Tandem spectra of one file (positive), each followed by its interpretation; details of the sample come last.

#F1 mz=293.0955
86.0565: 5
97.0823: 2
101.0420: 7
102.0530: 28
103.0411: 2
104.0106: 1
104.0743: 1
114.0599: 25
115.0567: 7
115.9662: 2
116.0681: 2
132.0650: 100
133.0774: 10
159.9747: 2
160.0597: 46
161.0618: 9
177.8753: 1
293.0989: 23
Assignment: Tentatively EDTA, O=C(O)CN(CCN(CC(=O)O)CC(=O)O)CC(=O)O (C10H16N2O8, [M+H]+). A better scan would help confirm this. (p = 0.68). RT 270 s.
Chance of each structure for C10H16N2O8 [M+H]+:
  0.68 EDTA, O=C(O)CN(CCN(CC(=O)O)CC(=O)O)CC(=O)O
  0.04 O=COCN(CCN(CC(=O)O)CC(=O)O)CC(=O)O
  0.04 O=CC(O)N(CCN(CC(=O)O)CC(=O)O)CC(=O)O
  0.24 something else
Assigned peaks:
  132.0650 C5H10NO3+
  160.0597 C6H10NO4+
  293.0989 C10H17N2O8+ precursor

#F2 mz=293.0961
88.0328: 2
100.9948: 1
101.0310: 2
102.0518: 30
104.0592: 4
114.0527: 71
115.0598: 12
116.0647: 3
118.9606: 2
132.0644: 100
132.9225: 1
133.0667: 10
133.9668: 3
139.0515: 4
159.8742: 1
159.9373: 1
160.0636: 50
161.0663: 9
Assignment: [M+H]+ of C10H16N2O8, probably EDTA, O=C(O)CN(CCN(CC(=O)O)CC(=O)O)CC(=O)O. A better scan would help confirm this. (p = 0.70). RT 274 s.
Chance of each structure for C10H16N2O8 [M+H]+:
  0.70 EDTA, O=C(O)CN(CCN(CC(=O)O)CC(=O)O)CC(=O)O
  0.04 O=COCN(CCN(CC(=O)O)CC(=O)O)CC(=O)O
  0.04 O=CC(O)N(CCN(CC(=O)O)CC(=O)O)CC(=O)O
  0.22 something else
Assigned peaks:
  132.0644 C5H10NO3+
  160.0636 C9H8N2O+•

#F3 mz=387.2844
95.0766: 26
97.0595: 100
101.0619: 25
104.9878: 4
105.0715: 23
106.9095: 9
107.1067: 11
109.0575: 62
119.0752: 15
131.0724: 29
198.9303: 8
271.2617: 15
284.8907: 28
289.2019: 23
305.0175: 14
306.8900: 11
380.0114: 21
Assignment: Ion formula C25H39O3+; adduct and structure open. A better scan would help confirm this. Some main peaks are unassigned, so the spectrum may be mixed. RT 61 s.

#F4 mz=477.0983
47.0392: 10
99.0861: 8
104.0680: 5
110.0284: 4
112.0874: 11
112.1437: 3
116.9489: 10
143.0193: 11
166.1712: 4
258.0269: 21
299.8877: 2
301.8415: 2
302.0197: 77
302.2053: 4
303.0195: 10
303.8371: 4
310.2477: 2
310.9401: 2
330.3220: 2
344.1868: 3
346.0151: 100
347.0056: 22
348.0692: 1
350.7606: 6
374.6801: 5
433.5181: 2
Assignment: Candidate ion formulas, none certain: C14H23N4NaO11P+ (score 0.09, explains 66%). RT 117 s.

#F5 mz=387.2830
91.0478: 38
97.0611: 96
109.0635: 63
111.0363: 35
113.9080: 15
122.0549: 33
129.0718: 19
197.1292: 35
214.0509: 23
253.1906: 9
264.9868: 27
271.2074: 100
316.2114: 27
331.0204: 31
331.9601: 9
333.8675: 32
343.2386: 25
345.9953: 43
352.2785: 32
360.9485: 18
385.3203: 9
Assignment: Tentative composition C25H39O3+. A better scan would help confirm this. Some main peaks are unassigned, so the spectrum may be mixed. RT 64 s.

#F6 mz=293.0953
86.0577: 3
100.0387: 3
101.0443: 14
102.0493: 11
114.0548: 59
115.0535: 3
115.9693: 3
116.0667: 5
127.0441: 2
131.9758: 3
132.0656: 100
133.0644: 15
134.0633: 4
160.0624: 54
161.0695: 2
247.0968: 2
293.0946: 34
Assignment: [M+H]+ of C10H16N2O8, probably EDTA, O=C(O)CN(CCN(CC(=O)O)CC(=O)O)CC(=O)O. Likely class: Carboxylic acids and derivatives. (p = 0.87). RT 280 s.
Chance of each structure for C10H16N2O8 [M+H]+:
  0.87 EDTA, O=C(O)CN(CCN(CC(=O)O)CC(=O)O)CC(=O)O
  0.13 something else
Assigned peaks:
  114.0548 C5H8NO2+
  132.0656 C5H10NO3+
  133.0644 C9H9O+
  160.0624 C9H8N2O+•
  293.0946 C10H17N2O8+ precursor

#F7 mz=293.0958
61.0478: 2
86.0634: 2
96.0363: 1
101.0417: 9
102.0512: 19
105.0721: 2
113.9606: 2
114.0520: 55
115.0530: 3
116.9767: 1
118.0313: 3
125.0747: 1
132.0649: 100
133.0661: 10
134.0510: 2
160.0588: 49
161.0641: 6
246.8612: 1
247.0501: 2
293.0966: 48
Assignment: [M+H]+ of C10H16N2O8, probably EDTA, O=C(O)CN(CCN(CC(=O)O)CC(=O)O)CC(=O)O. Likely class: Carboxylic acids and derivatives. A better scan would help confirm this. (p = 0.87). RT 246 s.
Chance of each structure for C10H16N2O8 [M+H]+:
  0.87 EDTA, O=C(O)CN(CCN(CC(=O)O)CC(=O)O)CC(=O)O
  0.13 something else
Assigned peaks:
  132.0649 C5H10NO3+
  160.0588 C6H10NO4+ from *CCN(CC(=O)O)CC(=O)O
  293.0966 C10H17N2O8+ precursor

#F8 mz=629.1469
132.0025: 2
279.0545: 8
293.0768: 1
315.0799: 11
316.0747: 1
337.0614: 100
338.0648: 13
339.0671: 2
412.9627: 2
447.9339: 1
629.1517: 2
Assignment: Candidate ion formulas, none certain: C28H30NaO15+ (score 0.13, explains 96%). RT 94 s.

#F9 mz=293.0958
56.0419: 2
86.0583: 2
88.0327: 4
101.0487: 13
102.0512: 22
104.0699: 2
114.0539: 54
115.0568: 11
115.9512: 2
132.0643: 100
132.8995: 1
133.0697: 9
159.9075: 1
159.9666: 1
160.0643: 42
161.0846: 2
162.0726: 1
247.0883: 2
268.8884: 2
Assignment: [M+H]+ of C10H16N2O8, probably EDTA, O=C(O)CN(CCN(CC(=O)O)CC(=O)O)CC(=O)O. A better scan would help confirm this. (p = 0.76). RT 217 s.
Chance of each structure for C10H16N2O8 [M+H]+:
  0.76 EDTA, O=C(O)CN(CCN(CC(=O)O)CC(=O)O)CC(=O)O
  0.24 something else
Assigned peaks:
  114.0539 C5H8NO2+
  132.0643 C5H10NO3+

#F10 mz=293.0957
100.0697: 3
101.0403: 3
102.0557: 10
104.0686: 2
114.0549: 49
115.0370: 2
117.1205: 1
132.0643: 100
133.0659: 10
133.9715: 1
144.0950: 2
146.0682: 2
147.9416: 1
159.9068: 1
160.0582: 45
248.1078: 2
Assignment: [M+H]+ of C10H16N2O8, probably EDTA, O=C(O)CN(CCN(CC(=O)O)CC(=O)O)CC(=O)O. A better scan would help confirm this. (p = 0.70). RT 277 s.
Chance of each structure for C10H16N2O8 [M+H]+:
  0.70 EDTA, O=C(O)CN(CCN(CC(=O)O)CC(=O)O)CC(=O)O
  0.04 O=COCN(CCN(CC(=O)O)CC(=O)O)CC(=O)O
  0.04 O=CC(O)N(CCN(CC(=O)O)CC(=O)O)CC(=O)O
  0.22 something else
Assigned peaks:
  114.0549 C5H8NO2+
  132.0643 C5H10NO3+

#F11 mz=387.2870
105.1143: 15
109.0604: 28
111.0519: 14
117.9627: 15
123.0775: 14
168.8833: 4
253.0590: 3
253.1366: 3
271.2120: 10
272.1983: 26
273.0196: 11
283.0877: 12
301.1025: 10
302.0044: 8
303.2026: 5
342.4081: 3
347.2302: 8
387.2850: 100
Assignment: Tentative composition C25H39O3+. A better scan would help confirm this. Some main peaks are unassigned, so the spectrum may be mixed. RT 153 s.

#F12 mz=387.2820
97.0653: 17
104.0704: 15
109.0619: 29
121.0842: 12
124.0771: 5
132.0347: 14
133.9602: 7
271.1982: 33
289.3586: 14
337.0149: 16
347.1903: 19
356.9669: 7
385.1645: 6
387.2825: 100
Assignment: By mass alone: 121.0842 C5H13O3+, 104.0704 C4H10NO2+, 97.0653 C6H9O+. RT 124 s.

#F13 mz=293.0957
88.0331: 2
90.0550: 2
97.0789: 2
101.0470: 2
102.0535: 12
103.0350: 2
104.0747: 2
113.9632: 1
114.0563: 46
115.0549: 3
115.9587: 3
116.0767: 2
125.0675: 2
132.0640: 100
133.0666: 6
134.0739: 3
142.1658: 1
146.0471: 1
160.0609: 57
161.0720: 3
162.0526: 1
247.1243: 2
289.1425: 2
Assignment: [M+H]+ of C10H16N2O8, probably EDTA, O=C(O)CN(CCN(CC(=O)O)CC(=O)O)CC(=O)O. A better scan would help confirm this. (p = 0.88). RT 213 s.
Chance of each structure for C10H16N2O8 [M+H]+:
  0.88 EDTA, O=C(O)CN(CCN(CC(=O)O)CC(=O)O)CC(=O)O
  0.12 something else
Assigned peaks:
  102.0535 C4H8NO2+
  132.0640 C5H10NO3+

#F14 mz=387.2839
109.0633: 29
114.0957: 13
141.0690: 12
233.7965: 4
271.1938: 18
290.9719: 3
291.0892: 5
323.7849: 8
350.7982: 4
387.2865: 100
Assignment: Tentative composition C25H39O3+. A better scan would help confirm this. RT 190 s.

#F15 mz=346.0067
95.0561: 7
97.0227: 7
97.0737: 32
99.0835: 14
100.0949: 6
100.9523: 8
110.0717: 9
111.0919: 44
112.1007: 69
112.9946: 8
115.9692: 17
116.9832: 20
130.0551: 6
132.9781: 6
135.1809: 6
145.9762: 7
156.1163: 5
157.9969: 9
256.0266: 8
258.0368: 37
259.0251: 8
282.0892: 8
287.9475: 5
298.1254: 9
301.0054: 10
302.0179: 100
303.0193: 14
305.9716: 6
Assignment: Mass differences fit CO2 to 302.0179. By mass alone: 111.0919 C6H11N2+. RT 138 s.

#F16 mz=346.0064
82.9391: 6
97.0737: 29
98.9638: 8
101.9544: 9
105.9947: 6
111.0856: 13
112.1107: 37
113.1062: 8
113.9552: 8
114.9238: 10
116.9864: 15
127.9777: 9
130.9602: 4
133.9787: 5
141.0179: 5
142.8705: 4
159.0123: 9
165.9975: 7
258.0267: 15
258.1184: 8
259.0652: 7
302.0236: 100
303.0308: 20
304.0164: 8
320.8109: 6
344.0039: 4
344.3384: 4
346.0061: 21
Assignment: By mass alone: 113.1062 C6H13N2+, 112.1107 C7H14N+. Candidate ion formulas, none certain: C8H14NO10P2+ (score 0.25, explains 48%). RT 274 s.

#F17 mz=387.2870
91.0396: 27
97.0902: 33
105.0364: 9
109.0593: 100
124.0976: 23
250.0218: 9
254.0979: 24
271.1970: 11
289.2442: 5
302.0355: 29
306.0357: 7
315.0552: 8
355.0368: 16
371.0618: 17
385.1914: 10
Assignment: Tentative composition C25H39O3+. Some main peaks are unassigned, so the spectrum may be mixed. RT 135 s.

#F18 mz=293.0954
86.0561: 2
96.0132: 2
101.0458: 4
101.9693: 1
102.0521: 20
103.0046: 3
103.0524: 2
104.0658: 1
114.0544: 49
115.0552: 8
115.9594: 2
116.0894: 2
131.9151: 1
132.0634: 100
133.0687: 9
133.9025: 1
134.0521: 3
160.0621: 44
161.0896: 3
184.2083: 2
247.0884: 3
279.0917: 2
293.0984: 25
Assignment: Ion formula C10H17N2O8+; adduct and structure open. A better scan would help confirm this. RT 259 s.

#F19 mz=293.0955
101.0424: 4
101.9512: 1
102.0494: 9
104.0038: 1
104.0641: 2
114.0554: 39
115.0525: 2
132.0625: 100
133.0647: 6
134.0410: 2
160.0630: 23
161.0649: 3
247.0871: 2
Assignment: Ion formula C10H17N2O8+; adduct and structure open. A better scan would help confirm this. RT 267 s.

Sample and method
Organism: Homo sapiens
Mass spectrometer: micrOTOF-Q II
Study design: Metabolomics and lipidomics of cells infected with SARS-CoV-2 to find biomarkers of the inflammatory condition.
This injection: method: HPLC-MS, micrOTOF-Q II
Data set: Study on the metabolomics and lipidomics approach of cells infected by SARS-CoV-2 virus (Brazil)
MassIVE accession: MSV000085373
